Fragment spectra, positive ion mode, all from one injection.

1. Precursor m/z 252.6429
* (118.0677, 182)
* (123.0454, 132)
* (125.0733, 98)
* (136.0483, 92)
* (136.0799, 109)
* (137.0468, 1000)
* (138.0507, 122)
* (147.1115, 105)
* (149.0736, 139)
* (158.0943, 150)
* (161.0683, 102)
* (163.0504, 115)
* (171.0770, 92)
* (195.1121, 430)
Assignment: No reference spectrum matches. Formula: undetermined. Observed at 35 s.

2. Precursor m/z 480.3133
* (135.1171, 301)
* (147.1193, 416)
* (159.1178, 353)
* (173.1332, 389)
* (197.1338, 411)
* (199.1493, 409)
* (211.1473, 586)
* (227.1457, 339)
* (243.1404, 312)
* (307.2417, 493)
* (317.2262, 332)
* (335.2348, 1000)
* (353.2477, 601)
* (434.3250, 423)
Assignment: Best ion formula, uncertain: C27H46NO4S+. A better scan would help confirm this. (p = 0.74). Observed at 155 s.
Annotated peaks: m/z 434.3250 C26H44NO4+ (CH2S lost); m/z 353.2477 C24H33O2+; m/z 335.2348 C24H31O+; m/z 317.2262 C24H29+; m/z 211.1473 C16H19+; m/z 199.1493 C15H19+; m/z 197.1338 C15H17+; m/z 173.1332 C13H17+; m/z 159.1178 C12H15+; m/z 147.1193 C8H19S+; m/z 135.1171 C10H15+

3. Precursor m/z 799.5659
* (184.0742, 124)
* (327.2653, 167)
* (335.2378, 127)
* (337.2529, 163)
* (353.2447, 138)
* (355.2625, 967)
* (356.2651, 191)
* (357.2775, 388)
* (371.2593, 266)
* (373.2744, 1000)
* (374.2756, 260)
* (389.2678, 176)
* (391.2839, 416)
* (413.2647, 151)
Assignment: Best ion formula, uncertain: C48H79O9+. This ion alone may not settle the call. (p = 0.61). Observed at 170 s.
Annotated peaks: m/z 391.2839 C24H39O4+; m/z 389.2678 C24H37O4+; m/z 373.2744 C24H37O3+; m/z 371.2593 C24H35O3+; m/z 357.2775 C24H37O2+; m/z 355.2625 C24H35O2+; m/z 337.2529 C24H33O+; m/z 335.2378 C24H31O+

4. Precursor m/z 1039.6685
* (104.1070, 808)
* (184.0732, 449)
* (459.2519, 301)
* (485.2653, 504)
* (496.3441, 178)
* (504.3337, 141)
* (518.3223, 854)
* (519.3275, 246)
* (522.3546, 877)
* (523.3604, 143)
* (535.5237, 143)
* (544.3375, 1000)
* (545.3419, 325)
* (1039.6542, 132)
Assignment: Best ion formula, uncertain: C52H101N2O14P2+. This ion alone may not settle the call. (p = 0.80). Observed at 225 s.
Annotated peaks: m/z 184.0732 C5H15NO4P+; m/z 104.1070 C5H14NO+

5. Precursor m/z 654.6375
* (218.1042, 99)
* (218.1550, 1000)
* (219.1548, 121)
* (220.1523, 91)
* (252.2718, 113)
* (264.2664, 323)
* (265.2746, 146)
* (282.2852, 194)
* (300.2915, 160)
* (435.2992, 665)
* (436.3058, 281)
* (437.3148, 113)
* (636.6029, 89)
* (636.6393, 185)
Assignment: Best ion formula, uncertain: C41H84NO4+. Observed at 419 s.

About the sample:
Organism: Mus musculus
Instrument: impact
Material: feces
Genotype: ApoE knockout
Project: ApoE-Knockout Mice Hypoxia Antibiotics
Repository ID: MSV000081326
